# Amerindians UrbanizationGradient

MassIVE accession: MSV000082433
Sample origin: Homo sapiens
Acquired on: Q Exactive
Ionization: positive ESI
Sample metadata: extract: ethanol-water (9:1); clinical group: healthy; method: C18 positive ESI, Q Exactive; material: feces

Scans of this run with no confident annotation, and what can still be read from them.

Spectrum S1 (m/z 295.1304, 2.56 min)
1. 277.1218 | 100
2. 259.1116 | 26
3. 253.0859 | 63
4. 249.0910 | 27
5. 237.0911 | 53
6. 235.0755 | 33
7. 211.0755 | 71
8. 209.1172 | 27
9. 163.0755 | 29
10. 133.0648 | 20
Likely formula C19H18O3 ([M+H]+, ion C19H19O3+). Estimated probability 0.90.
Ranked candidates for C19H18O3 [M+H]+: O=C1C=CCCc2ccc(O)c(c2)-c2cc(ccc2O)CC1, p=0.14; O=C1C=CCCCc2ccc(O)c(c2)-c2cc(ccc2O)C1, p=0.07; O=C1C=CCc2ccc(O)c(c2)-c2cc(ccc2O)CCC1, p=0.04; something else, p=0.75
Peak formulas, by exact mass: 133.0648 = C9H9O+ (C10H10O2 lost); 163.0755 = C10H11O2+ (C9H8O lost); 211.0755 = C14H11O2+ (C5H8O lost); 235.0755 = C16H11O2+ (C3H8O lost); 237.0911 = C16H13O2+ (C3H6O lost); 249.0910 = C17H13O2+ (C2H6O lost); 253.0859 = C16H13O3+ (C3H6 lost); 259.1116 = C19H15O+ (2 H2O lost); 277.1218 = C19H17O2+ (H2O lost)

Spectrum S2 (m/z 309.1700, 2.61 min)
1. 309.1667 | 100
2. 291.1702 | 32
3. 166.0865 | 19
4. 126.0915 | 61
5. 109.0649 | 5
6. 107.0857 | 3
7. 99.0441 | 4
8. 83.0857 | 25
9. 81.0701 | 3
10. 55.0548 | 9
Low-mass fragments fit 107.0857 C8H11+, 83.0857 C6H11+, 81.0701 C6H9+, 55.0548 C4H7+. Formula: undetermined. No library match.

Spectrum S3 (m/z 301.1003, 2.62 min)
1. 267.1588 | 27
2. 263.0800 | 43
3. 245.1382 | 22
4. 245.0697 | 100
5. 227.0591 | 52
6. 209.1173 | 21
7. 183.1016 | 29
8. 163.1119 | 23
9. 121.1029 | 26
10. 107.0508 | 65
Formula: undetermined. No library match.

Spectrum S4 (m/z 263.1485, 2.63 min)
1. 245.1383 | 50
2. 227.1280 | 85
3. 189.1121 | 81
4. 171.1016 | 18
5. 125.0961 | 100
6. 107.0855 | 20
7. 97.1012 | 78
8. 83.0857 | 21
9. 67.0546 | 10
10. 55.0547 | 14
Probably MG 9:1;O2, C12H22O6, as [M+H]+. Estimated probability 0.78.
Peak formulas, by exact mass: 55.0547 = C4H7+; 67.0546 = C5H7+ (C7H16O6 lost); 83.0857 = C6H11+ (C6H12O6 lost); 97.1012 = C7H13+ (C5H10O6 lost); 107.0855 = C8H11+ (C4H12O6 lost); 171.1016 = C9H15O3+ (C3H8O3 lost); 189.1121 = C9H17O4+ (C3H6O2 lost); 227.1280 = C12H19O4+ (2 H2O lost); 245.1383 = C12H21O5+ (H2O lost)

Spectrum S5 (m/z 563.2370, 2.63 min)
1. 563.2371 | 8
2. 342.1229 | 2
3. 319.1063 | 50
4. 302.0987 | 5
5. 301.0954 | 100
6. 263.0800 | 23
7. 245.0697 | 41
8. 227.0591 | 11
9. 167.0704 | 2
Formula candidates: C29H36N2NaO8+, score 0.12. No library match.

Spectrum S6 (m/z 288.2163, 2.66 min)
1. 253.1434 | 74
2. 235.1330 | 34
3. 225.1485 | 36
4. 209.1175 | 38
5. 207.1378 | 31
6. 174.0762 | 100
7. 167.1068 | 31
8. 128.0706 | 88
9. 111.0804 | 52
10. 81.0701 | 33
Best ion formula, uncertain: C15H30NO4+. A better scan would help confirm this. Estimated probability 0.75.
Peak formulas, by exact mass: 81.0701 = C6H9+; 111.0804 = C7H11O+ (C8H19NO3 lost); 174.0762 = C7H12NO4+ (C8H18 lost); 207.1378 = C13H19O2+ (C2H11NO2 lost); 225.1485 = C13H21O3+ (C2H9NO lost)

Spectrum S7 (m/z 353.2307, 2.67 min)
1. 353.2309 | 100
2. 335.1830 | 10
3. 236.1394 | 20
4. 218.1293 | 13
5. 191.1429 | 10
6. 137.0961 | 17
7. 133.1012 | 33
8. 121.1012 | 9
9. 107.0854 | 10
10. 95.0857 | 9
Best ion formula, uncertain: C20H33O5+. Estimated probability 0.77.
Peak formulas, by exact mass: 95.0857 = C7H11+; 107.0854 = C8H11+; 137.0961 = C9H13O+; 191.1429 = C13H19O+ (C7H14O4 lost); 218.1293 = C14H18O2+•; 236.1394 = C14H20O3+•; 353.2309 = precursor

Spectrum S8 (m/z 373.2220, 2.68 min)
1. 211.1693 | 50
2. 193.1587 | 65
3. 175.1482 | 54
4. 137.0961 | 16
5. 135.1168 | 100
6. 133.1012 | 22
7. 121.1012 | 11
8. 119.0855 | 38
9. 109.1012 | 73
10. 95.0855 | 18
Likely formula C19H32O7 ([M+H]+, ion C19H33O7+). Likely class: Fatty Acyls. Estimated probability 0.98.
Ranked candidates for C19H32O7 [M+H]+: CC1=CC(=O)CC(C)(C)C1CCC(C)OC1OC(CO)C(O)C(O)C1O, p=0.12; something else, p=0.88
Peak formulas, by exact mass: 95.0855 = C7H11+; 109.1012 = C8H13+; 119.0855 = C9H11+; 137.0961 = C9H13O+; 175.1482 = C13H19+ (C6H14O7 lost); 193.1587 = C13H21O+ (C6H12O6 lost); 211.1693 = C13H23O2+ (C6H10O5 lost)

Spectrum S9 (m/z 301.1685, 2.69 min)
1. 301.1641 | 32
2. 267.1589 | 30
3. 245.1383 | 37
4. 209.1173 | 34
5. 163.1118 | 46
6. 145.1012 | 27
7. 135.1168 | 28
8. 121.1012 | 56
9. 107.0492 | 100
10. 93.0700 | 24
Low-mass fragments fit 145.1012 C11H13+, 93.0700 C7H9+. Formula: undetermined. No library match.

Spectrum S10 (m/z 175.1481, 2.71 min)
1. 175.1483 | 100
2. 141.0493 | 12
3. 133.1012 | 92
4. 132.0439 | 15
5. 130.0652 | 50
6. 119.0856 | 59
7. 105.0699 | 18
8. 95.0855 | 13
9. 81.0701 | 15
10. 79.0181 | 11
Ion formula C13H19+; adduct and structure open. A better scan would help confirm this. Estimated probability 0.97.
Peak formulas, by exact mass: 81.0701 = C6H9+ (C7H10 lost); 95.0855 = C7H11+ (C6H8 lost); 105.0699 = C8H9+ (C5H10 lost); 119.0856 = C9H11+ (C4H8 lost); 175.1483 = precursor

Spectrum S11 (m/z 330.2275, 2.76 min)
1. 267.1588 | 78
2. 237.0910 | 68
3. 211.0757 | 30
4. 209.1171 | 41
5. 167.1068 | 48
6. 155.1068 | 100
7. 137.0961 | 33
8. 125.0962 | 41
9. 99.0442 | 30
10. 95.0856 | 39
Likely formula C17H28O5 ([M+NH4]+, ion C17H32NO5+). Estimated probability 0.82.
Ranked candidates for C17H28O5 [M+NH4]+: Arteether, CCOC1OC2OC3(C)CCC4C(C)CCC(C1C)C24OO3, p=0.14; something else, p=0.86
Peak formulas, by exact mass: 95.0856 = C7H11+; 99.0442 = C5H7O2+; 137.0961 = C9H13O+ (C8H19NO4 lost); 155.1068 = C9H15O2+ (C8H17NO3 lost); 167.1068 = C10H15O2+ (C7H17NO3 lost); 267.1588 = C15H23O4+ (C2H9NO lost)

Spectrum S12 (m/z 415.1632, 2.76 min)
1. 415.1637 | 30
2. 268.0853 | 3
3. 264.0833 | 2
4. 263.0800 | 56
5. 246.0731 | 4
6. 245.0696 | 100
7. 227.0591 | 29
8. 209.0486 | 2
Formula candidates: C16H33O8P2+, score 0.31. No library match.

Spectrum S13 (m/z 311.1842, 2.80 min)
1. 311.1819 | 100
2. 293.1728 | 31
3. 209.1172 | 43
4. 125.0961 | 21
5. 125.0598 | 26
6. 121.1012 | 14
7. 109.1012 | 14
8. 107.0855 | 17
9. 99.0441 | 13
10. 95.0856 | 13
Mass differences fit H2O to 293.1728. Low-mass fragments fit 109.1012 C8H13+, 107.0855 C8H11+, 95.0856 C7H11+. Formula candidates: C15H28NaO5+, score 0.14. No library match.

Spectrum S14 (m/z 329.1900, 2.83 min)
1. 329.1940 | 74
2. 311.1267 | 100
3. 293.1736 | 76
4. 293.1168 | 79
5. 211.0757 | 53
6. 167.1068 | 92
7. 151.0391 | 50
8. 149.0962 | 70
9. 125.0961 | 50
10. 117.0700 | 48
Low-mass fragments fit 117.0700 C9H9+. Formula: undetermined. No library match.

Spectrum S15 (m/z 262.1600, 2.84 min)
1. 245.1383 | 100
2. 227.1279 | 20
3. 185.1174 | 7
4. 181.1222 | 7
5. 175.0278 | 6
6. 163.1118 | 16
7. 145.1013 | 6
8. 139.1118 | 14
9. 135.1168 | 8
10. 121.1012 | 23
Formula: undetermined. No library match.

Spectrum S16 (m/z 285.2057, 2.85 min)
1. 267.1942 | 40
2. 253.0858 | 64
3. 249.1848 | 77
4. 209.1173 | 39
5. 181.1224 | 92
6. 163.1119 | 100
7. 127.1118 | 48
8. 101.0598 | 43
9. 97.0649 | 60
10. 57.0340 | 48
Ion formula C16H29O4+; adduct and structure open. Estimated probability 0.93.
Peak formulas, by exact mass: 57.0340 = C3H5O+; 97.0649 = C6H9O+ (C10H20O3 lost); 101.0598 = C5H9O2+ (C11H20O2 lost); 127.1118 = C8H15O+ (C8H14O3 lost); 181.1224 = C11H17O2+ (C5H12O2 lost); 249.1848 = C16H25O2+ (2 H2O lost); 267.1942 = C16H27O3+ (H2O lost)

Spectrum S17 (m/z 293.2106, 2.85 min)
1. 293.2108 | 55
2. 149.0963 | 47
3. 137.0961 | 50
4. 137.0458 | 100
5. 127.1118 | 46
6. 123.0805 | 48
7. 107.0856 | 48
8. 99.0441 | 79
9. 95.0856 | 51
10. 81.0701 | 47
Low-mass fragments fit 107.0856 C8H11+, 95.0856 C7H11+, 81.0701 C6H9+. Formula: undetermined. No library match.

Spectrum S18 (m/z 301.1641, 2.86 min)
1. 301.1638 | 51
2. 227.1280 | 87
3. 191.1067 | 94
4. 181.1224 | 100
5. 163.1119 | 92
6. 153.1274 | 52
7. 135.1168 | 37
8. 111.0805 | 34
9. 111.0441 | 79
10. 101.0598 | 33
Best ion formula, uncertain: C15H25O6+. Estimated probability 0.88.
Peak formulas, by exact mass: 101.0598 = C5H9O2+; 111.0441 = C6H7O2+ (C9H18O4 lost); 111.0805 = C7H11O+ (C8H14O5 lost); 153.1274 = C10H17O+ (C5H8O5 lost); 163.1119 = C11H15O+ (C4H10O5 lost); 181.1224 = C11H17O2+ (C4H8O4 lost); 191.1067 = C12H15O2+ (C3H10O4 lost); 227.1280 = C12H19O4+ (C3H6O2 lost); 301.1638 = precursor

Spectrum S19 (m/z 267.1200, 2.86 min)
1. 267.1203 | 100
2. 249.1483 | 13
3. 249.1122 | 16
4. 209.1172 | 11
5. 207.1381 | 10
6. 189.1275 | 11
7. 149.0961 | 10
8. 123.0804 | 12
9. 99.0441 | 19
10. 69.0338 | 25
Best ion formula, uncertain: C12H20NaO5+. Estimated probability 0.56.
Peak formulas, by exact mass: 69.0338 = C4H5O+ (C8H15NaO4 lost); 99.0441 = C5H7O2+ (C7H13NaO3 lost); 123.0804 = C8H11O+ (C4H9NaO4 lost); 149.0961 = C10H13O+ (C2H7NaO4 lost); 209.1172 = C12H17O3+ (H3NaO2 lost); 267.1203 = precursor

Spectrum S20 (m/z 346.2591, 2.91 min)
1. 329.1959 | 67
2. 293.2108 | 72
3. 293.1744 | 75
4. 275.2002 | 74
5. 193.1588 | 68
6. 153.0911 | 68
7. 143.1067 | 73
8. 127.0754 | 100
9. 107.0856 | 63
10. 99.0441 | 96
Likely formula C18H32O5 ([M+NH4]+, ion C18H36NO5+). Estimated probability 0.88.
Peak formulas, by exact mass: 99.0441 = C5H7O2+; 107.0856 = C8H11+; 127.0754 = C7H11O2+; 143.1067 = C8H15O2+; 153.0911 = C9H13O2+ (C9H23NO3 lost); 275.2002 = C18H27O2+ (H9NO3 lost); 293.2108 = C18H29O3+ (2 H2O + NH3 lost)

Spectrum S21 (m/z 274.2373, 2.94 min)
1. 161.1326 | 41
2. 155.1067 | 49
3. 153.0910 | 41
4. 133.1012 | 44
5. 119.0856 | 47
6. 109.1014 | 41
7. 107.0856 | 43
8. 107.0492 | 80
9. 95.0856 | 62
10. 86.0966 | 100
Best ion formula, uncertain: C15H32NO3+. Another ion of the same compound would help confirm this. Estimated probability 0.76.
Peak formulas, by exact mass: 86.0966 = C5H12N+ (C10H20O3 lost); 95.0856 = C7H11+ (C8H21NO3 lost); 107.0492 = C7H7O+ (C8H25NO2 lost); 107.0856 = C8H11+ (C7H21NO3 lost); 109.1014 = C8H13+ (C7H19NO3 lost); 119.0856 = C9H11+ (C6H21NO3 lost); 161.1326 = C12H17+ (C3H15NO3 lost)

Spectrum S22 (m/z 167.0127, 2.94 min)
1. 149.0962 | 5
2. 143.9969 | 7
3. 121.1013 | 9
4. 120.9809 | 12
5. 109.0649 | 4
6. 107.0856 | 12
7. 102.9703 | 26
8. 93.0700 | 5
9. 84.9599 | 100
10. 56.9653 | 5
Likely inorganic or metal-containing ion. Estimated probability 0.80.

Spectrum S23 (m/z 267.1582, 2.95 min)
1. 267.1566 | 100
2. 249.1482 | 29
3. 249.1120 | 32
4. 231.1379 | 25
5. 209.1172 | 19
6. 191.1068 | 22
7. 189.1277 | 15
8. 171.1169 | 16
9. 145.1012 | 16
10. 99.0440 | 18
Mass differences fit H2O to 249.1482, 2 H2O to 231.1379. Low-mass fragments fit 145.1012 C11H13+. Formula: undetermined. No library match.

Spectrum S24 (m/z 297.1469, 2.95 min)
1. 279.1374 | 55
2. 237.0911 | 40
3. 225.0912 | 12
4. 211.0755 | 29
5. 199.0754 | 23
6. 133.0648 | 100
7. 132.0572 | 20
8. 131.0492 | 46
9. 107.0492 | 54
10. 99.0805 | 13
Mass differences fit H2O to 279.1374. Formula candidates: C19H21O3+, score 0.86; C14H22ClN4O+, score 0.09. Assuming C19H21O3+: peaks explained: 279.1374 C19H19O2+, 237.0911 C16H13O2+, 225.0912 C15H13O2+, 211.0755 C14H11O2+, 199.0754 C13H11O2+, 133.0648 C9H9O+, 131.0492 C9H7O+, 107.0492 C7H7O+, 99.0805 C6H11O+. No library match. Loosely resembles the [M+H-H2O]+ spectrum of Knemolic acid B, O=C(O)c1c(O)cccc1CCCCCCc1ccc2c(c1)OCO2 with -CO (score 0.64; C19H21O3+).

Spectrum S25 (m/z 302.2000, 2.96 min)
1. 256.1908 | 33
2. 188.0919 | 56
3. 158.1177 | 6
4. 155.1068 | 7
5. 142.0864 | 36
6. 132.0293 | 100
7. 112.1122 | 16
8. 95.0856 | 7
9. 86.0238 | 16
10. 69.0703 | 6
Low-mass fragments fit 112.1122 C7H14N+, 95.0856 C7H11+, 86.0238 C3H4NO2+, 69.0703 C5H9+. Formula: undetermined. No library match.

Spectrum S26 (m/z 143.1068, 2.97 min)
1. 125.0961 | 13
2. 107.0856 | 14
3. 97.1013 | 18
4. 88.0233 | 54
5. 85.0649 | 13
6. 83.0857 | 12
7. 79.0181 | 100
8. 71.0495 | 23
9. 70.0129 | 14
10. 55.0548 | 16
Likely formula C8H14O2 ([M+H]+, ion C8H15O2+). Some main peaks are unassigned, so the spectrum may be mixed.

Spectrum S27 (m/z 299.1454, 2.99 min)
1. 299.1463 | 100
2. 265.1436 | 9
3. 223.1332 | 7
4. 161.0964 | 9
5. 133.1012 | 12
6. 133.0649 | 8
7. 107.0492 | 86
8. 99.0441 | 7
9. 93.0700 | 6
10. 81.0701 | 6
Low-mass fragments fit 93.0700 C7H9+, 81.0701 C6H9+. Formula: undetermined. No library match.

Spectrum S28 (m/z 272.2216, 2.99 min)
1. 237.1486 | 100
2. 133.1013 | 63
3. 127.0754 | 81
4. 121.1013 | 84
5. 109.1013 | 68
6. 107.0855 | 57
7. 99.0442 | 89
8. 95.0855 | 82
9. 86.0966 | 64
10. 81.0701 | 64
Best ion formula, uncertain: C15H30NO3+. Estimated probability 0.56.
Peak formulas, by exact mass: 81.0701 = C6H9+ (C9H21NO3 lost); 95.0855 = C7H11+ (C8H19NO3 lost); 99.0442 = C5H7O2+ (C10H23NO lost); 107.0855 = C8H11+ (C7H19NO3 lost); 109.1013 = C8H13+ (C7H17NO3 lost); 127.0754 = C7H11O2+ (C8H19NO lost)

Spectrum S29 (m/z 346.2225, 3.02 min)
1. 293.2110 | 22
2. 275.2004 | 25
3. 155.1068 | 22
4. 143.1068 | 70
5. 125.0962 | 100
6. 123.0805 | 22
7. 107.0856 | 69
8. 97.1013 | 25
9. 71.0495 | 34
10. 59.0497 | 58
Likely formula C17H28O6 ([M+NH4]+, ion C17H32NO6+). Estimated probability 0.85.
Peak formulas, by exact mass: 59.0497 = C3H7O+; 71.0495 = C4H7O+; 97.1013 = C7H13+; 107.0856 = C8H11+; 123.0805 = C8H11O+; 143.1068 = C8H15O2+; 155.1068 = C9H15O2+ (C8H17NO4 lost)

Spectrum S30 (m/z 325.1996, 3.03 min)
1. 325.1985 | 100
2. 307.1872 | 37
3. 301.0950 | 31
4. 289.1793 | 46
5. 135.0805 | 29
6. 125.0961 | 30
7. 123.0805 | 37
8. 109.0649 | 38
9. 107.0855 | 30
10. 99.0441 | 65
Mass differences fit 2 H2O to 289.1793. Formula candidates: C18H29O5+, score 0.72. Assuming C18H29O5+: main product ions: 289.1793 C18H25O3+, 135.0805 C9H11O+, 123.0805 C8H11O+, 109.0649 C7H9O+, 107.0855 C8H11+, 99.0441 C5H7O2+. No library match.
